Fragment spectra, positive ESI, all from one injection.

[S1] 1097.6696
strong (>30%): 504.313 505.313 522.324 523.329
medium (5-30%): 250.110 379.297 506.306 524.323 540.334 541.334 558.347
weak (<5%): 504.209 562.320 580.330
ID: Ion formula probably C58H101N2O13S2+. This ion alone may not settle the call. Much of the strong signal is not assigned to this ion. Eluted at 298 s.

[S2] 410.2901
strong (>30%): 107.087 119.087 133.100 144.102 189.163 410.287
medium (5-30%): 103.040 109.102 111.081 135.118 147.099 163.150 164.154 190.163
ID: Ion formula probably C23H40NO5+. Eluted at 301 s.

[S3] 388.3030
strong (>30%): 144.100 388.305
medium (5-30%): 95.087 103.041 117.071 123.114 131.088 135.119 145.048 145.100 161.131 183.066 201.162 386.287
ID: Fragments with one fitting formula: 145.100 C11H13+. Eluted at 304 s.

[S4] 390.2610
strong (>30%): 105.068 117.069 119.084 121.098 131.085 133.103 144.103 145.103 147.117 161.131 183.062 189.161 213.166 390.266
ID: Ion formula probably C23H36NO4+. Eluted at 308 s.

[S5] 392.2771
strong (>30%): 105.069 [C8H9+] 119.085 [C9H11+] 131.083 133.101 [C10H13+] 144.101 [C7H14NO2+] 145.100 [C11H13+] 392.277 [C23H38NO4+ (precursor)]
medium (5-30%): 109.098 117.068 [C9H9+] 129.072 161.132 [C12H17+] 187.149 [C14H19+] 189.163 [C14H21+] 390.263
ID: Ion formula probably C23H38NO4+. Eluted at 309 s.

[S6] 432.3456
strong (>30%): 142.121 [C8H16NO+] 213.162 [C16H21+] 253.194 255.207 379.296 [C27H39O+ (loss of 2 H2O + NH3)] 396.322 [C27H42NO+ (loss of 2 H2O)]
medium (5-30%): 97.100 [C7H13+] 125.089 145.102 147.115 [C11H15+] 159.116 [C12H15+] 227.181 241.196 [C18H25+] 254.200
ID: Ion formula probably C27H46NO3+. Class: Steroids and steroid derivatives. Eluted at 310 s.
Possible structures for C27H47NO4 [M+H-H2O]+ (probability): 0.10 CC(CCCC(C)C1C(O)CC2C3C(O)CC4CC(O)CCC4(C)C3CCC21C)C(N)=O (in silico) | 0.90 other

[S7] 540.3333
strong (>30%): 213.164 [C16H21+] 215.177 [C16H23+] 253.189 369.313 [C26H41O+] 397.307 [C27H41O2+]
medium (5-30%): 126.021 [C2H8NO3S+] 139.110 [C9H15O+] 211.149 [C13H23S+] 241.192 [C18H25+] 250.108 [C10H20NO4S+] 255.206 264.126 [C11H22NO4S+] 379.297 [C27H39O+] 504.315 [C29H46NO4S+ (loss of 2 H2O)]
ID: Ion formula probably C29H50NO6S+. Eluted at 311 s.

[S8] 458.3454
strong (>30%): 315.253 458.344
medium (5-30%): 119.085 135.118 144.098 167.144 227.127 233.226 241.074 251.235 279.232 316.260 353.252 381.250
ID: Ion formula probably C25H48NO6+. A better scan would help confirm this. Eluted at 317 s.

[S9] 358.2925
strong (>30%): 144.100 [C7H14NO2+] 197.190 [C13H25O+] 299.222 [C17H31O4+ (loss of C3H9N)] 358.293 [C20H40NO4+ (precursor)]
medium (5-30%): 129.077 215.196 300.227
weak (<5%): 103.076 109.103 117.089 162.113 [C7H16NO3+] 198.175 198.190 233.213
ID: Ion formula probably C20H40NO4+. A better scan would help confirm this. Eluted at 318 s.

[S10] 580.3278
strong (>30%): 148.003 526.293
medium (5-30%): 141.016 [C4H6NaO4+] 150.001 189.162 201.162 215.178 [C16H23+] 367.336 368.322 385.343 527.297 544.299 545.302 555.267
ID: C29H51NNaO7S+; most likely C29H51NO7S as [M+Na]+. No structure assigned. Class: Steroids and steroid derivatives. Eluted at 342 s.
Possible structures for C29H51NO7S [M+Na]+ (probability): 0.10 CC(CCCC(C)C1CCC2C3C(O)CC4CC(O)CCC4(C)C3CC(O)C12C)C(=O)NCCS(=O)(=O)O | 0.06 CC(CCCC(C)C1CCC2C3C(O)CC4CC(O)CC(O)C4(C)C3CCC12C)C(=O)NCCS(=O)(=O)O | 0.84 other

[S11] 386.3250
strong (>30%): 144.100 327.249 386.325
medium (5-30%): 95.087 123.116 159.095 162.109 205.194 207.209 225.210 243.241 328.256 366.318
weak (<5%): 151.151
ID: Ion formula C22H44NO4+; adduct and structure open. Eluted at 343 s.

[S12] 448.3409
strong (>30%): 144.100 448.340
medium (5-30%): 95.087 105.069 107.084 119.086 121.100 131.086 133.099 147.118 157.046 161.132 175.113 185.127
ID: Ion formula C27H46NO4+; adduct and structure open. Eluted at 359 s.

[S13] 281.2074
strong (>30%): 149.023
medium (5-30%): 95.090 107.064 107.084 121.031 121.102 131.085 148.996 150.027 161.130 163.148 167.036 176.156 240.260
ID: Unassigned. Eluted at 398 s.

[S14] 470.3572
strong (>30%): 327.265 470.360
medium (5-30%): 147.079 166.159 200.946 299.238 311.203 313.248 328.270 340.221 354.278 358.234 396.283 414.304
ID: Fragments with one fitting formula: 166.159 C11H20N+. Tentative formulas, best first: C25H48N3O5+ 0.15. Eluted at 493 s.

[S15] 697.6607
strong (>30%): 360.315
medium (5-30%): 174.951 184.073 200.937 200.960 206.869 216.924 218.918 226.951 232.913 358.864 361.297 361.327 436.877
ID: Ion formula probably C44H86N2NaO2+. A better scan would help confirm this. Eluted at 500 s.

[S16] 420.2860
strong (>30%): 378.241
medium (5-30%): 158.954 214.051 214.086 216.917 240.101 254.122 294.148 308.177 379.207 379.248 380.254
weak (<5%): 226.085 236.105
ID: Tentative formulas, best first: C28H38NO2+ 0.11. Eluted at 501 s.

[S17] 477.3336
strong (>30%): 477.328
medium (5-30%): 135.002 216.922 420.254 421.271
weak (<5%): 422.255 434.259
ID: Ion formula probably C30H46NaO3+. This ion alone may not settle the call. Eluted at 509 s.

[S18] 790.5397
strong (>30%): 184.073 722.555 723.555
medium (5-30%): 125.003 146.982 158.956 185.077 206.898 216.922 226.955 266.853 722.388 722.476 [C40H69NO8P+ (loss of C5H8)] 724.553
ID: Ion formula probably C45H77NO8P+. Eluted at 522 s.

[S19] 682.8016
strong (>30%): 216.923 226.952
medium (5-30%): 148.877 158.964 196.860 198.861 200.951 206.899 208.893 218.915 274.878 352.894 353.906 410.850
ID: Reads as inorganic or metal-containing ion. Eluted at 549 s.

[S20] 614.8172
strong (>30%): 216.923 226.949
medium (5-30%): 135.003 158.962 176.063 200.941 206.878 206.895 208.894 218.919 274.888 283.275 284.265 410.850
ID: Reads as inorganic or metal-containing ion. Eluted at 584 s.

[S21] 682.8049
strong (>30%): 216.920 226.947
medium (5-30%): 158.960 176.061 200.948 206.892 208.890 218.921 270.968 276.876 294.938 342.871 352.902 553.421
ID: Reads as inorganic or metal-containing ion. Eluted at 587 s.

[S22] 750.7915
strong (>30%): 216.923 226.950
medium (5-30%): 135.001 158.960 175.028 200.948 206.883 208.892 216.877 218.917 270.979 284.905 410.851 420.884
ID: Likely salt cluster ion: C9H9O18Cl2Na12+. Eluted at 589 s.

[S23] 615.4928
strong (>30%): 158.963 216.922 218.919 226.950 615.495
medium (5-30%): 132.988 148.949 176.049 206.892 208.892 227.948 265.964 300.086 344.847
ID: Ion formula probably C37H68NaO5+. A better scan would help confirm this. Much of the strong signal is not assigned to this ion. Eluted at 598 s.

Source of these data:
Source given for the study: animalia
MS platform: maXis
Preparation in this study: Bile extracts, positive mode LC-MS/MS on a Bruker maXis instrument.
Method: positive mode LC-MS/MS, maXis
Material: bile
Title: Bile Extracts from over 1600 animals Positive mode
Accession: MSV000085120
